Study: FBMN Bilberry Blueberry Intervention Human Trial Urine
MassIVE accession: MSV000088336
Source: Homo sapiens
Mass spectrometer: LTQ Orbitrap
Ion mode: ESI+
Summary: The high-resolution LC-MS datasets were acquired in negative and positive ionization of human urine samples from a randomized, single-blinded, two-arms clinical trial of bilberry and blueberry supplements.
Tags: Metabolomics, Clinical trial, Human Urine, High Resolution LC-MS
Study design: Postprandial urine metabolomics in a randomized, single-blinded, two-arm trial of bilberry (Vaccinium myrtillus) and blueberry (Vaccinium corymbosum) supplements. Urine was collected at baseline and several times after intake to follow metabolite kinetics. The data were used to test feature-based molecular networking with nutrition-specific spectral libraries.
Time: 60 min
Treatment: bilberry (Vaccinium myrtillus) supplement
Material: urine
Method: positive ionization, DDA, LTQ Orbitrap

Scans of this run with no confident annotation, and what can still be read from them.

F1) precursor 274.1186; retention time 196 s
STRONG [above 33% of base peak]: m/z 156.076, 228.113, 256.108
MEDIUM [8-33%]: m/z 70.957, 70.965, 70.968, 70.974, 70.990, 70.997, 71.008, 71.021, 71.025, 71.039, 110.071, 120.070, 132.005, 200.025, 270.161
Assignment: [M+H]+ of C14H15N3O3; a weak lead is O=C(Cc1ccccc1)NC(Cc1cnc[nH]1)C(=O)O or something close to it.
Annotated peaks: 256.108 C14H14N3O2+; 228.113 C13H14N3O+; 156.076 C6H10N3O2+; 110.071 C5H8N3+

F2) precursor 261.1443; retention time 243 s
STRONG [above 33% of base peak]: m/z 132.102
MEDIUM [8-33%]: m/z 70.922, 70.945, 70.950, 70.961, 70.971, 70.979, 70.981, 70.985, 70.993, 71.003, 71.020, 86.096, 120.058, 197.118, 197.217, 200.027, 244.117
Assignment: C11H21N2O5+; most likely C11H20N2O5 as [M+H]+. No structure assigned. Much of the strong signal is not assigned to this ion.

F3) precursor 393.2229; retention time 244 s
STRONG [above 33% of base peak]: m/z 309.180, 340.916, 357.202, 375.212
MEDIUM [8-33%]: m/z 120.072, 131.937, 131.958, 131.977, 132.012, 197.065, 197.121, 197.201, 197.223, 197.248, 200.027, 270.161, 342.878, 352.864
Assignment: Best ion formula, uncertain: C17H33N2O8+.
Annotated peaks: 375.212 C17H31N2O7+; 357.202 C17H29N2O6+; 309.180 C16H25N2O4+; 197.201 C12H25N2+; 197.065 C6H13O7+

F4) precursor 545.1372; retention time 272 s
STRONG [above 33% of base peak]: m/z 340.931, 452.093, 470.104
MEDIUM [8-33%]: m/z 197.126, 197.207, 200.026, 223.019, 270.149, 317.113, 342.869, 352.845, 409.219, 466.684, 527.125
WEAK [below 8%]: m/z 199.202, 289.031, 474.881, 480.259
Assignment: C21H29N4O9S2+; most likely C21H28N4O9S2 as [M+H]+. No structure assigned. This scan alone may not settle the call.
Ranked candidates for C21H28N4O9S2 [M+H]+: 0.14 NC(CSSCC(NC(=O)CCC(NC(=O)Cc1ccccc1)C(=O)O)C(=O)NCC(=O)O)C(=O)O (in silico); 0.86 other
Annotated peaks: 527.125 C21H27N4O8S2+; 470.104 C19H24N3O7S2+; 452.093 C19H22N3O6S2+; 270.149 C17H20NO2+

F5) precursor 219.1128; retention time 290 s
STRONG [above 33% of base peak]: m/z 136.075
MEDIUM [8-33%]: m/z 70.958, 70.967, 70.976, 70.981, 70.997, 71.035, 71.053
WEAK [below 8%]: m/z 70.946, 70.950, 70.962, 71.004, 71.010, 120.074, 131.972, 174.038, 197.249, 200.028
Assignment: C12H15N2O2+; most likely C12H14N2O2 as [M+H]+. No structure assigned.
Annotated peaks: 136.075 C8H10NO+

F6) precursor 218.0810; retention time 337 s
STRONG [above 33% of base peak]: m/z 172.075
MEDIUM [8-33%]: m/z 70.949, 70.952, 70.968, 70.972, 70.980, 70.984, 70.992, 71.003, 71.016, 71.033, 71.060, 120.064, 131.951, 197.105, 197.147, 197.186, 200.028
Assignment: Best ion formula, uncertain: C12H12NO3+. Much of the strong signal is not assigned to this ion.

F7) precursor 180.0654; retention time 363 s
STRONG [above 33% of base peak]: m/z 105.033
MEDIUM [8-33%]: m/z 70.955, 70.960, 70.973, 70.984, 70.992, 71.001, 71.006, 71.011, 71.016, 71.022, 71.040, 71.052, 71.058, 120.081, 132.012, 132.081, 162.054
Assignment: Tentatively Hippuric acid, O=C(O)CNC(=O)c1ccccc1 (C9H9NO3, [M+H]+). Much of the strong signal is not assigned to this ion.

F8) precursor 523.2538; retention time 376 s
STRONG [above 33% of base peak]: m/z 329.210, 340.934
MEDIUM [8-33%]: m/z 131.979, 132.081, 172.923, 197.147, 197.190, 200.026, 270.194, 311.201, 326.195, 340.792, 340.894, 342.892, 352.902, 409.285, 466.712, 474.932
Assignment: Best ion formula, uncertain: C27H39O10+. Much of the strong signal is not assigned to this ion.

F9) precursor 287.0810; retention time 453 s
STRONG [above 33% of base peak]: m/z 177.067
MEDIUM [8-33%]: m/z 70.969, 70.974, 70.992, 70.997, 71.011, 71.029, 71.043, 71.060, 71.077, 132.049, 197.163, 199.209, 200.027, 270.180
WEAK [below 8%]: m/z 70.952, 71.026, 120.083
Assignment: C9H21O6P2+; most likely C9H20O6P2 as [M+H]+. No structure assigned. This scan alone may not settle the call.
Ranked candidates for C9H20O6P2 [M+H]+: 0.33 CCC1(COP(C)(=O)OC)COP(C)(=O)OC1; 0.67 other
Annotated peaks: 177.067 C7H14O3P+

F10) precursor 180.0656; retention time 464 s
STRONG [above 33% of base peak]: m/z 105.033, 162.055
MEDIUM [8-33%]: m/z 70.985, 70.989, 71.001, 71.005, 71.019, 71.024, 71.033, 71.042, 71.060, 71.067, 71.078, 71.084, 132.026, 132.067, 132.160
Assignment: C9H10NO3+; most likely C9H9NO3 as [M+H]+. No structure assigned. Much of the strong signal is not assigned to this ion.

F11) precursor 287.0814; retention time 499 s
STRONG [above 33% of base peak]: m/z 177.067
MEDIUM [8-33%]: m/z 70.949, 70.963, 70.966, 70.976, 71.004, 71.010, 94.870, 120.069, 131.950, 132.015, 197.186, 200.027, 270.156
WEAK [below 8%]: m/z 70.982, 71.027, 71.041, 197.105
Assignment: Best ion formula, uncertain: C9H21O6P2+. This scan alone may not settle the call.
Ranked candidates for C9H20O6P2 [M+H]+: 0.24 CCC1(COP(C)(=O)OC)COP(C)(=O)OC1; 0.76 other
Annotated peaks: 177.067 C7H14O3P+

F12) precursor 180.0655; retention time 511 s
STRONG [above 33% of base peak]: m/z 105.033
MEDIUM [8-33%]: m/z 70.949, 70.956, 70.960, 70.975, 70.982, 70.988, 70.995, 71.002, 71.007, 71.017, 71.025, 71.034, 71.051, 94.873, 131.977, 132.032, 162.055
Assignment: Tentatively Hippuric acid, O=C(O)CNC(=O)c1ccccc1 (C9H9NO3, [M+H]+). Much of the strong signal is not assigned to this ion.

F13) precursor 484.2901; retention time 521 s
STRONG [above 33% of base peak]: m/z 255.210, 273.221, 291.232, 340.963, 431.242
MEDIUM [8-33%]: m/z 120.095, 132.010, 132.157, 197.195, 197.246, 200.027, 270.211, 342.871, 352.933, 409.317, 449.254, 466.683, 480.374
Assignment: [M+NH4]+ of C25H38O8; a weak lead is Androsterone glucuronide, CC12CCC3C(CCC4CC(OC5OC(C(=O)O)C(O)C(O)C5O)CCC43C)C1CCC2=O or something close to it. Class: Steroids and steroid derivatives.
Ranked candidates for C25H38O8 [M+NH4]+: 0.25 Androsterone glucuronide, CC12CCC3C(CCC4CC(OC5OC(C(=O)O)C(O)C(O)C5O)CCC43C)C1CCC2=O; 0.07 5alpha-dihydrotestosterone 17-O-(beta-glucuronate), CC12CCC(=O)CC1CCC1C2CCC2(C)C(OC3OC(C(=O)O)C(O)C(O)C3O)CCC12; 0.05 CC12CCC3C(CCC4CC(OC(=O)C5OC(O)C(O)C(O)C5O)CCC43C)C1CCC2=O; 0.04 CC12CCCC1C1C(=O)CC3CC(OC4OC(C(=O)O)C(O)C(O)C4O)CCC3(C)C1CC2; 0.59 other
Annotated peaks: 431.242 C25H35O6+; 291.232 C19H31O2+; 273.221 C19H29O+; 255.210 C19H27+

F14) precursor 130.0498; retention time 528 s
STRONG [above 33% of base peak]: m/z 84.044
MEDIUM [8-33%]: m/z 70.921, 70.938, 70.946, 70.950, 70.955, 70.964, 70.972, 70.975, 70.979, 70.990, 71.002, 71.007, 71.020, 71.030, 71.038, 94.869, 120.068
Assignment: C5H8NO3+; most likely C5H7NO3 as [M+H]+. No structure assigned. Much of the strong signal is not assigned to this ion.

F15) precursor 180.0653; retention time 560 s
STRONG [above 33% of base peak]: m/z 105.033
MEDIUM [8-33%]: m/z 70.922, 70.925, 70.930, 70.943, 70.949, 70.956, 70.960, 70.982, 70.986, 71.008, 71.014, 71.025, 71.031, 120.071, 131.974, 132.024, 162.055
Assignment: C9H10NO3+; most likely C9H9NO3 as [M+H]+. No structure assigned. Much of the strong signal is not assigned to this ion.

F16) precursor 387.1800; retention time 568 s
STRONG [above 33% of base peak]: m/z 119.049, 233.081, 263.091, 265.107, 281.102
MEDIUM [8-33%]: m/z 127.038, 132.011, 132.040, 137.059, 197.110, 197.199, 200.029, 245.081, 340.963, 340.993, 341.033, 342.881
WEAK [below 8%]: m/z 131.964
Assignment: C22H27O6+; most likely C22H26O6 as [M+H]+. No structure assigned.
Ranked candidates for C22H26O6 [M+H]+: 0.10 Cc1ccc(C2OC3COC(c4ccc(C)cc4)OC3C(C(O)CO)O2)cc1; 0.05 Cc1ccc(COC2OC3COC(c4ccc(C)cc4)OC3C(O)C2O)cc1; 0.85 other
Annotated peaks: 281.102 C14H17O6+; 265.107 C14H17O5+; 263.091 C14H15O5+; 245.081 C14H13O4+; 233.081 C13H13O4+; 137.059 C8H9O2+; 127.038 C6H7O3+; 119.049 C8H7O+

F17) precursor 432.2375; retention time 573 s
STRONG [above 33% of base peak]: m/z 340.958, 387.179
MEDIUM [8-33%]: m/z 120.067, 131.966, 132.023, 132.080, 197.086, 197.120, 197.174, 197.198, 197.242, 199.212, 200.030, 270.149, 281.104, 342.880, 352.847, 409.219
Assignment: Neutral losses: C2H7N to 387.179.
